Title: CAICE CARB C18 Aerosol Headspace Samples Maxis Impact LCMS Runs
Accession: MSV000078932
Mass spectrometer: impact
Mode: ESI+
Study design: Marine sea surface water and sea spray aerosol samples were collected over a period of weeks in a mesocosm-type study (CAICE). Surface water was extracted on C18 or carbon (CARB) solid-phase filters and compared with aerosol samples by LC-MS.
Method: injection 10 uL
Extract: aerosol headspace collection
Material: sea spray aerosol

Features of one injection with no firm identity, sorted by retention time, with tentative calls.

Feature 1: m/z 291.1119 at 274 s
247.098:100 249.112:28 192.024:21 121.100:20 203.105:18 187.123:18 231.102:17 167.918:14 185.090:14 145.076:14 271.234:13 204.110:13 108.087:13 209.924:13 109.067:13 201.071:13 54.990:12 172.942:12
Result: No annotation.

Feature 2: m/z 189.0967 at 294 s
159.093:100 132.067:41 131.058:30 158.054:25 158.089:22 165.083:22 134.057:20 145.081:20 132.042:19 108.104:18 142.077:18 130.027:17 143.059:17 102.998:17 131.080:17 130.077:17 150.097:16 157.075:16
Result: Mass differences fit CH5N to 158.054. By mass alone: 131.080 C5H11N2O2+.

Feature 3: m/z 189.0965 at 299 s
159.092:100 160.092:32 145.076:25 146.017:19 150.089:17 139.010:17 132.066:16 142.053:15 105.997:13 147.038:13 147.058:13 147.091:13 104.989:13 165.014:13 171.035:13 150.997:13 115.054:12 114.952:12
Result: Unknown.

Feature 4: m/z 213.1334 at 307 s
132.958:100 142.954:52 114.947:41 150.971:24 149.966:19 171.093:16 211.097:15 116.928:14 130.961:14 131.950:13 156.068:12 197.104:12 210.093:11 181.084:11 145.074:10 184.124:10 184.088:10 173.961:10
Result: No annotation.

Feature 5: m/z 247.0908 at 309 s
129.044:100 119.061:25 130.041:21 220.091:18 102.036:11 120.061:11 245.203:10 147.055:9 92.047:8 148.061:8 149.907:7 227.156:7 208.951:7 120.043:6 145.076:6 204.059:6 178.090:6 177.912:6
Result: Ranked ion formulas (unconfirmed): C9H15N2O6+ (54% of fragment height).

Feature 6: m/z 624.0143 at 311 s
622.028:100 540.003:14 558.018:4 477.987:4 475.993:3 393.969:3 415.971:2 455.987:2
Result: Reads as inorganic or metal-containing ion. This scan alone may not settle the call.

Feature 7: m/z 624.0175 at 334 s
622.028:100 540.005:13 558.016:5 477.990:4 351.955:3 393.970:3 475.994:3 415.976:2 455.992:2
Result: Reads as inorganic or metal-containing ion. This scan alone may not settle the call.

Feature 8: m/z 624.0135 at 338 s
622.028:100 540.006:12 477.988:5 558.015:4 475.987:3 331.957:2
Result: Reads as inorganic or metal-containing ion. This scan alone may not settle the call.
